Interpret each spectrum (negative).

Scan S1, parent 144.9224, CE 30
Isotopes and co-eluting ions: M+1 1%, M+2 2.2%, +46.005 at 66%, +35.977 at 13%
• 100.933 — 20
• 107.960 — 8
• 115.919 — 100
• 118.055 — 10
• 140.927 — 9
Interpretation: Reads as inorganic or metal-containing ion. This scan alone may not settle the call. Estimated probability 0.75. Retention 0.6 min.

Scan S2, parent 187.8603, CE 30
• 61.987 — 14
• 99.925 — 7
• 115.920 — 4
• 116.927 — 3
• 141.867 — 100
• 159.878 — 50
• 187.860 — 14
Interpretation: Reads as inorganic or metal-containing ion. Estimated probability 0.80. Retention 0.5 min.

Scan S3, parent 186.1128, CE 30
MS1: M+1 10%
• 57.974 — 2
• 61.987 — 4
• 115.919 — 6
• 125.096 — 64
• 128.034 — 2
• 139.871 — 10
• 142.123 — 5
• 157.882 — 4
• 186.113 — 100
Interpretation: Tentatively 9-amino-9-oxononanoic acid, NC(=O)CCCCCCCC(=O)O (C9H17NO3, [M-H]-). Estimated probability 0.59. Retention 0.5 min.
Possible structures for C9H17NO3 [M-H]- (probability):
  59% 9-amino-9-oxononanoic acid, NC(=O)CCCCCCCC(=O)O
  4% 3-(2-amino-2-oxoethyl)-5-methylhexanoic acid, CC(C)CC(CC(N)=O)CC(=O)O
  37% not listed
Peak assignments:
  m/z 125.096 C8H13O- (loss of CH3NO2)
  m/z 142.123 C8H16NO- (loss of CO2)
  m/z 186.113 C9H16NO3- (precursor)

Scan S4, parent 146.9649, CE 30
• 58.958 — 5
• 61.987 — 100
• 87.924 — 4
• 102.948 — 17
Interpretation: Reads as inorganic or metal-containing ion. This scan alone may not settle the call. Estimated probability 0.64. Retention 0.6 min.

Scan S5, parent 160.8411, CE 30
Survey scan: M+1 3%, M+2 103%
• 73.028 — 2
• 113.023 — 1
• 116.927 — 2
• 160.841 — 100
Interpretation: Reads as inorganic or metal-containing ion. This scan alone may not settle the call. Estimated probability 0.69. Retention 0.6 min.

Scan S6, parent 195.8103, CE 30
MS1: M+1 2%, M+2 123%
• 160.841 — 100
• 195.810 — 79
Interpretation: Reads as inorganic or metal-containing ion. Estimated probability 0.80. Retention 0.5 min.

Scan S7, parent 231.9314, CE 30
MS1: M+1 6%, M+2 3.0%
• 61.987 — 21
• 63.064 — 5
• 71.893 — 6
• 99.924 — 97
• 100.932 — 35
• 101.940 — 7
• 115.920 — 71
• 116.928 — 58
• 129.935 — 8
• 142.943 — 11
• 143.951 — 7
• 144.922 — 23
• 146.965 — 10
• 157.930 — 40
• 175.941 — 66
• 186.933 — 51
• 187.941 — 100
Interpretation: Reads as inorganic or metal-containing ion. Estimated probability 0.80. Retention 0.5 min.

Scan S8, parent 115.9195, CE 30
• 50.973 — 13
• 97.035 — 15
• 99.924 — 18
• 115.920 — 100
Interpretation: Reads as inorganic or metal-containing ion. This scan alone may not settle the call. Estimated probability 0.78. Retention 0.6 min.

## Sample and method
Species: Arabidopsis thaliana
MS platform: Thermo Q Exactive HF hybrid Orbitrap
Method: HILIC amide, negative mode
Material: plant tissue
Study: Arabidopsis Nit1 knockout metabolomics
Repository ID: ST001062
